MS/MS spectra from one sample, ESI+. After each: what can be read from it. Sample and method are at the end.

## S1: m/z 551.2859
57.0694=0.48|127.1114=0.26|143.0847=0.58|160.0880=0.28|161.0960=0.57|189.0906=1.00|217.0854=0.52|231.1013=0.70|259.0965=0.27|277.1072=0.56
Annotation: Ion C29H43O10+, likely [M+H]+ of C29H42O10; structure open. Eluted at 4.3 min.
Peak assignments: 277.1072: C15H17O5+; 259.0965: C15H15O4+; 231.1013: C14H15O3+; 217.0854: C13H13O3+; 189.0906: C12H13O2+; 161.0960: C11H13O+; 160.0880: C11H12O+•; 143.0847: C11H11+; 127.1114: C8H15O+; 57.0694: C4H9+
Candidates for C29H44O11 [M+H-H2O]+, with the chance of each: CCCCCCCC(=O)OC1C(O)C(C)=C2C1C(C)(OC(C)=O)CC(OC(=O)CCC)C1(O)C2OC(=O)C1(C)O, p=0.11; other, p=0.89

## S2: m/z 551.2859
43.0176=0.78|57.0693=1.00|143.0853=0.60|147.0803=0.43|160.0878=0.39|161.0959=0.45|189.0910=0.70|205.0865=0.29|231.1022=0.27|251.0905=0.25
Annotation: Best ion formula, uncertain: C29H43O10+. Eluted at 4.3 min.
Peak assignments: 251.0905: C13H15O5+; 231.1022: C14H15O3+; 205.0865: C12H13O3+; 189.0910: C12H13O2+; 161.0959: C11H13O+; 160.0878: C11H12O+•; 147.0803: C10H11O+; 143.0853: C11H11+; 57.0693: C4H9+; 43.0176: C2H3O+

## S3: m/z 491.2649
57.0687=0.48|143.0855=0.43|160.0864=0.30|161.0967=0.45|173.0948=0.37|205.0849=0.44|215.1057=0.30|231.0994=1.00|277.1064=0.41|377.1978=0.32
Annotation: Ion C27H39O8+, likely [M+H]+ of C27H38O8; structure open. A better scan would help confirm this. Eluted at 4.3 min.
Peak assignments: 277.1064: C15H17O5+; 231.0994: C14H15O3+; 215.1057: C14H15O2+; 205.0849: C12H13O3+; 173.0948: C12H13O+; 160.0864: C11H12O+•; 143.0855: C11H11+; 57.0687: C4H9+

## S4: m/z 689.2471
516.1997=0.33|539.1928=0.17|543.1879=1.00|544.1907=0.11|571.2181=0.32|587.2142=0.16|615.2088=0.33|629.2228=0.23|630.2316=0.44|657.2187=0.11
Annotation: Precursor loses CH4O to 657.2187, C2H4O2 to 629.2228, C6H10O4 to 543.1879. Ranked ion formulas (unconfirmed): C38H38N2NaO9+, score 0.14. Eluted at 4.3 min.

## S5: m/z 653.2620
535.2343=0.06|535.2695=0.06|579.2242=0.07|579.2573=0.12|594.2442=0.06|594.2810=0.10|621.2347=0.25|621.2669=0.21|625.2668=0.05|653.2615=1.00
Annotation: Precursor loses CO to 625.2668, CH4O to 621.2347, C2H2O3 to 579.2573. Eluted at 4.3 min.

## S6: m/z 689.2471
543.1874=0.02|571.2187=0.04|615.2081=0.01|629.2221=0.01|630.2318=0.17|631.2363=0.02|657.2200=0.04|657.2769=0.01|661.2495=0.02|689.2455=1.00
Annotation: Precursor loses CH4O to 657.2200, C6H10O4 to 543.1874. Ranked ion formulas (unconfirmed): C38H38N2NaO9+, score 0.42. Eluted at 4.4 min.

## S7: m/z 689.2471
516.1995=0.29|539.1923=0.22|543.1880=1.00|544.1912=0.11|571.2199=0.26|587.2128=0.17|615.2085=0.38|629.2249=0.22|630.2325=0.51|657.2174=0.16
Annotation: Precursor loses CH4O to 657.2174, C2H4O2 to 629.2249, C6H10O4 to 543.1880. Ranked ion formulas (unconfirmed): C38H38N2NaO9+, score 0.15. Eluted at 4.4 min.

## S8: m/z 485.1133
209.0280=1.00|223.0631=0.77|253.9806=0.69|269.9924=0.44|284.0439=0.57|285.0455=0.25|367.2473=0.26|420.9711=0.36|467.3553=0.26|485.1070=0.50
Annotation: Best ion formula, uncertain: C23H21F3N2NaO3S+. This ion alone may not settle the call. Eluted at 4.4 min.
Peak assignments: 485.1070: C23H21F3N2NaO3S+ (precursor); 209.0280: C8H5F3N2Na+

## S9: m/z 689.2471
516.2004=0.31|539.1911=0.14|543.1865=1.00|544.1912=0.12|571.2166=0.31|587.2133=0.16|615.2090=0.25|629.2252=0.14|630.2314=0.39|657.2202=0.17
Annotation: Precursor loses CH4O to 657.2202, C2H4O2 to 629.2252, C6H10O4 to 543.1865. Ranked ion formulas (unconfirmed): C38H38N2NaO9+, score 0.16. Eluted at 4.4 min.

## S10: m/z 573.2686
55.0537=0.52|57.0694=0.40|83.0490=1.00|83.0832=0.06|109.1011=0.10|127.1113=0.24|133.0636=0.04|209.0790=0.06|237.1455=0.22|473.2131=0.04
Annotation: [M+Na]+ of C29H42O10, probably Neohelmanthicin B, CC=C(C)C(=O)OC(c1cc(OC)c2c(c1)OCO2)C(C)OC(=O)C(C)(O)C(C)OC(=O)CCCCCCC. Eluted at 4.4 min.
Peak assignments: 237.1455: C12H22NaO3+; 133.0636: C9H9O+; 127.1113: C8H15O+ (piece *C(=O)CCCCCCC); 109.1011: C8H13+; 83.0490: C5H7O+ (piece *C(=O)C(C)=CC); 57.0694: C4H9+; 55.0537: C4H7+
Candidates for C29H42O10 [M+Na]+, with the chance of each: Neohelmanthicin B, CC=C(C)C(=O)OC(c1cc(OC)c2c(c1)OCO2)C(C)OC(=O)C(C)(O)C(C)OC(=O)CCCCCCC, p=0.77; other, p=0.23

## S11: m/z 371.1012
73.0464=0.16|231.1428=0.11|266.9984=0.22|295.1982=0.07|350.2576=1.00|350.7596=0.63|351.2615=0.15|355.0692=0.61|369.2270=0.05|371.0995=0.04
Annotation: Likely siloxane background ion. Eluted at 4.4 min.

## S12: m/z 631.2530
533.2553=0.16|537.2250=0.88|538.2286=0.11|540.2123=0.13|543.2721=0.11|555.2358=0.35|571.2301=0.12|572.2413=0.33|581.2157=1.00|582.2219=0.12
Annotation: Precursor loses C2H4O2 to 571.2301. Eluted at 4.5 min.

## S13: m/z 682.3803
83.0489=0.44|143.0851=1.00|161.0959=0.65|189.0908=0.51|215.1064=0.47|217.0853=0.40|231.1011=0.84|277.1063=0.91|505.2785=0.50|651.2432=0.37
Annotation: [M+NH4]+ of C35H52O12; a weak lead is CC=C(C)C(=O)OC1C(C)=C2C(C1OC(=O)CCCCCCC)C(C)(OC(C)=O)CC(OC(=O)C(C)CC)C1(O)C2OC(=O)C1(C)O or something close to it. Class: Carboxylic acids and derivatives. Eluted at 4.5 min.
Peak assignments: 505.2785: C28H41O8+ loss of C7H15NO4; 277.1063: C15H17O5+; 231.1011: C14H15O3+; 217.0853: C13H13O3+; 215.1064: C14H15O2+; 189.0908: C12H13O2+; 161.0959: C11H13O+; 143.0851: C11H11+; 83.0489: C5H7O+
Candidates for C35H52O12 [M+NH4]+, with the chance of each: CC=C(C)C(=O)OC1C(C)=C2C(C1OC(=O)CCCCCCC)C(C)(OC(C)=O)CC(OC(=O)C(C)CC)C1(O)C2OC(=O)C1(C)O, p=0.06; CC=C(C)C(=O)OC1C(C)=C2C(C1OC(=O)CCCC(C)CC)C(C)(OC(C)=O)CC(OC(=O)C(C)CC)C1(O)C2OC(=O)C1(C)O, p=0.05; other, p=0.89

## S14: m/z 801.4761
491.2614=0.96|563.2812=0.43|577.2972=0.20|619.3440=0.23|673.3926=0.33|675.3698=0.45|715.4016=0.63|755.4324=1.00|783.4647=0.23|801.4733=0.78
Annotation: Precursor loses H2O to 783.4647, C2H6O to 755.4324. Eluted at 4.5 min.

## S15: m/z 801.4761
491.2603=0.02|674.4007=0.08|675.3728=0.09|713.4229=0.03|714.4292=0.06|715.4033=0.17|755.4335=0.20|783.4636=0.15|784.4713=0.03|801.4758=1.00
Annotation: Precursor loses H2O to 783.4636, C2H6O to 755.4335. Eluted at 4.6 min.

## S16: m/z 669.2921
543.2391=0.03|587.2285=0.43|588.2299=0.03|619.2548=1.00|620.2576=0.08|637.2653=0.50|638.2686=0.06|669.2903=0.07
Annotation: Best ion formula, uncertain: C37H41N4O8+. Eluted at 4.6 min.
Peak assignments: 669.2903: C37H41N4O8+ (precursor); 637.2653: C36H37N4O7+ loss of CH4O; 619.2548: C36H35N4O6+ loss of CH6O2; 587.2285: C35H31N4O5+ loss of C2H10O3

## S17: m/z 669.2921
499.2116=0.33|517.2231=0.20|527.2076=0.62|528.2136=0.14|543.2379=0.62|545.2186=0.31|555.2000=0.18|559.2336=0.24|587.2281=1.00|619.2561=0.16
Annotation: Ion C37H41N4O8+, likely [M+H]+ of C37H40N4O8; structure open. Eluted at 4.6 min.
Peak assignments: 619.2561: C36H35N4O6+ loss of CH6O2; 587.2281: C35H31N4O5+ loss of C2H10O3; 499.2116: C31H31O6+ loss of C6H10N4O2

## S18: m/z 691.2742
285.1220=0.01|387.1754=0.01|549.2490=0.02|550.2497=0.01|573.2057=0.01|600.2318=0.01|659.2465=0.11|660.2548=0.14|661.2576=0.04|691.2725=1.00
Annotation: Ion C37H40N4NaO8+, likely [M+Na]+ of C37H40N4O8; structure open. This ion alone may not settle the call. Eluted at 4.6 min.
Peak assignments: 691.2725: C37H40N4NaO8+ (precursor); 660.2548: C36H37N4NaO7+•; 659.2465: C36H36N4NaO7+ loss of CH4O

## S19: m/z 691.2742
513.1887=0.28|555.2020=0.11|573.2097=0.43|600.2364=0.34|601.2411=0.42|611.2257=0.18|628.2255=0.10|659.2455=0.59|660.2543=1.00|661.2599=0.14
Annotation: Ion C37H40N4NaO8+, likely [M+Na]+ of C37H40N4O8; structure open. This ion alone may not settle the call. Eluted at 4.6 min.
Peak assignments: 660.2543: C36H37N4NaO7+•; 659.2455: C36H36N4NaO7+ loss of CH4O; 600.2364: C36H35NNaO6+ loss of CH5N3O2

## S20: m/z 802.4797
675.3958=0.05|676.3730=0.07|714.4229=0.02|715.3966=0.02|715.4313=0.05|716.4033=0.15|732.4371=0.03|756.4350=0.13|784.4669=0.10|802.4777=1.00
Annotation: Precursor loses H2O to 784.4669, C2H6O to 756.4350. Eluted at 4.6 min.

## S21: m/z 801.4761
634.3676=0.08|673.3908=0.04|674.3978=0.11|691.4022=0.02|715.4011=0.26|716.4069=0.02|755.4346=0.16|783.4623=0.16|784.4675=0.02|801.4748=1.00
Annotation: Precursor loses H2O to 783.4623, C2H6O to 755.4346. Eluted at 4.7 min.

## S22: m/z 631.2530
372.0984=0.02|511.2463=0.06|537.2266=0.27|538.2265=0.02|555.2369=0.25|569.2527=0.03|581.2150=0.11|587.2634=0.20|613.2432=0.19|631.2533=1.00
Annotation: Precursor loses H2O to 613.2432, CO2 to 587.2634. Ranked ion formulas (unconfirmed): C28H43N2O12S+, score 0.31. Eluted at 4.7 min.

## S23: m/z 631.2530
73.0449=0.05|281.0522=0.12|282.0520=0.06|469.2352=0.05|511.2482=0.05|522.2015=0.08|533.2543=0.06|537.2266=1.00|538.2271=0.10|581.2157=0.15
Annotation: Ranked ion formulas (unconfirmed): C28H43N2O12S+, score 0.09. Eluted at 4.7 min.

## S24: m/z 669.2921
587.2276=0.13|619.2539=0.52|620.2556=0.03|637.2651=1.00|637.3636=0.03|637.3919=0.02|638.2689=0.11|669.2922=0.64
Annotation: Best ion formula, uncertain: C37H41N4O8+. Eluted at 4.8 min.
Peak assignments: 669.2922: C37H41N4O8+ (precursor); 637.2651: C36H37N4O7+ loss of CH4O; 619.2539: C36H35N4O6+ loss of CH6O2; 587.2276: C35H31N4O5+ loss of C2H10O3

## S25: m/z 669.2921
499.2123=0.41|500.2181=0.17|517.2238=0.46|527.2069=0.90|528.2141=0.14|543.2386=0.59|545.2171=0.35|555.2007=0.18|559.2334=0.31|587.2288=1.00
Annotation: Ion C37H41N4O8+, likely [M+H]+ of C37H40N4O8; structure open. Eluted at 4.8 min.
Peak assignments: 587.2288: C35H31N4O5+ loss of C2H10O3

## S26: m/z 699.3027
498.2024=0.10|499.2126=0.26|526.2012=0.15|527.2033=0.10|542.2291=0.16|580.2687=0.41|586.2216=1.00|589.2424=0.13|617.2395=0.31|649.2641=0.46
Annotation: Ion C38H43N4O9+, likely [M+H]+ of C38H42N4O9; structure open. Class: Tetrapyrroles and derivatives. A better scan would help confirm this. Eluted at 4.8 min.
Peak assignments: 649.2641: C37H37N4O7+ loss of CH6O2; 617.2395: C36H33N4O6+ loss of C2H10O3; 586.2216: C37H32NO6+ loss of CH11N3O3; 580.2687: C36H38NO6+ loss of C2H5N3O3; 498.2024: C29H28N3O5+
Candidates for C38H42N4O9 [M+H]+, with the chance of each: COC(=O)CCC1=C(CC(=O)OC)c2cc3[nH]c(cc4nc(cc5[nH]c(cc1n2)c(CCC(=O)OC)c5CC(=O)OC)C(C)(C)C4=O)c(C)c3C, p=0.09; COC(=O)CCC1=C(CC(=O)OC)c2cc3[nH]c(cc4nc(cc5[nH]c(cc1n2)c(CCC(=O)OC)c5CC(=O)OC)C(=O)C4(C)C)c(C)c3C, p=0.05; other, p=0.86

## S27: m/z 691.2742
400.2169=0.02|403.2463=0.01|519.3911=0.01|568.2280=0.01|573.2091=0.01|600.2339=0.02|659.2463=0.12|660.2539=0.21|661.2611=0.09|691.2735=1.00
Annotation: Ion C37H40N4NaO8+, likely [M+Na]+ of C37H40N4O8; structure open. This ion alone may not settle the call. Eluted at 4.9 min.
Peak assignments: 691.2735: C37H40N4NaO8+ (precursor); 661.2611: C36H38N4NaO7+ loss of CH2O; 660.2539: C36H37N4NaO7+•; 659.2463: C36H36N4NaO7+ loss of CH4O

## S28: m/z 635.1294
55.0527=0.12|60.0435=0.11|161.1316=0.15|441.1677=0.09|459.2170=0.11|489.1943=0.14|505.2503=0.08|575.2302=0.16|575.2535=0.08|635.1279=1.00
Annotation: By mass alone: 161.1316 C12H17+, 60.0435 C2H6NO+. Eluted at 4.9 min.

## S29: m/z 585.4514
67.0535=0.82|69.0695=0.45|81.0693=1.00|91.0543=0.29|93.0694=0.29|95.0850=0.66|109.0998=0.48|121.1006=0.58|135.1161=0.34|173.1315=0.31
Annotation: Best ion formula, uncertain: C37H61O5+. Eluted at 5.0 min.
Peak assignments: 173.1315: C13H17+; 135.1161: C10H15+; 121.1006: C9H13+; 109.0998: C8H13+; 95.0850: C7H11+; 93.0694: C7H9+; 91.0543: C7H7+; 81.0693: C6H9+; 69.0695: C5H9+; 67.0535: C5H7+

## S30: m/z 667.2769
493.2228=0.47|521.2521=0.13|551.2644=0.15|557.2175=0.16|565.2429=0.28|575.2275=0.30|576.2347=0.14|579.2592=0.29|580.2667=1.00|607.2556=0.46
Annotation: Ion C37H39N4O8+, likely [M+H]+ of C37H38N4O8; structure open. A better scan would help confirm this. Eluted at 5.1 min.
Peak assignments: 607.2556: C35H35N4O6+ loss of C2H4O2; 579.2592: C34H35N4O5+ loss of C3H4O3; 575.2275: C34H31N4O5+ loss of C3H8O3; 565.2429: C33H33N4O5+ loss of C4H6O3

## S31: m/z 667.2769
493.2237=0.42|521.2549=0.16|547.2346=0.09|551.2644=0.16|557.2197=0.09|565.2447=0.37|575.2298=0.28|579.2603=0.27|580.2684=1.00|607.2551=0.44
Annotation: Ion C37H39N4O8+, likely [M+H]+ of C37H38N4O8; structure open. Class: Tetrapyrroles and derivatives. A better scan would help confirm this. Eluted at 5.1 min.
Peak assignments: 607.2551: C35H35N4O6+ loss of C2H4O2; 580.2684: C36H38NO6+ loss of CHN3O2; 579.2603: C34H35N4O5+ loss of C3H4O3; 575.2298: C34H31N4O5+ loss of C3H8O3; 565.2447: C33H33N4O5+ loss of C4H6O3; 557.2197: C34H29N4O4+ loss of C3H10O4; 547.2346: C33H31N4O4+ loss of C4H8O4

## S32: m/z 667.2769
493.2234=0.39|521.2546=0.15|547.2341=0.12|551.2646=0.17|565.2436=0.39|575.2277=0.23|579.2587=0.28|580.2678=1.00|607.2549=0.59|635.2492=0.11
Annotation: Best ion formula, uncertain: C37H39N4O8+. A better scan would help confirm this. Eluted at 5.1 min.
Peak assignments: 635.2492: C36H35N4O7+ loss of CH4O; 607.2549: C35H35N4O6+ loss of C2H4O2; 580.2678: C36H38NO6+ loss of CHN3O2; 579.2587: C34H35N4O5+ loss of C3H4O3; 575.2277: C34H31N4O5+ loss of C3H8O3; 565.2436: C33H33N4O5+ loss of C4H6O3

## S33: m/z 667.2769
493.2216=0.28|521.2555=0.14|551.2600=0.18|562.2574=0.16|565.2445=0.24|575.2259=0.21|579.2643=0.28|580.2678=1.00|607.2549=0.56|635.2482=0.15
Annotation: Ion C37H39N4O8+, likely [M+H]+ of C37H38N4O8; structure open. Class: Tetrapyrroles and derivatives. Eluted at 5.2 min.
Peak assignments: 635.2482: C36H35N4O7+ loss of CH4O; 607.2549: C35H35N4O6+ loss of C2H4O2; 580.2678: C36H38NO6+ loss of CHN3O2; 575.2259: C34H31N4O5+ loss of C3H8O3; 565.2445: C33H33N4O5+ loss of C4H6O3; 562.2574: C36H36NO5+ loss of CH3N3O3

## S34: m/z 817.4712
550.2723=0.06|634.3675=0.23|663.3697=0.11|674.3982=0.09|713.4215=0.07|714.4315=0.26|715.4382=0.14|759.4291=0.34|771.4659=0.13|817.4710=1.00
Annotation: Best ion formula, uncertain: C43H70NaO13+. A better scan would help confirm this. Eluted at 5.2 min.
Peak assignments: 817.4710: C43H70NaO13+ (precursor); 771.4659: C42H68NaO11+ loss of CH2O2

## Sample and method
Source: Thapsia garganica
Preparation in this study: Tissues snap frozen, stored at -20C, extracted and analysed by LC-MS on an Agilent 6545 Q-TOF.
Data set: Thapsia Chemical Defense
Accession: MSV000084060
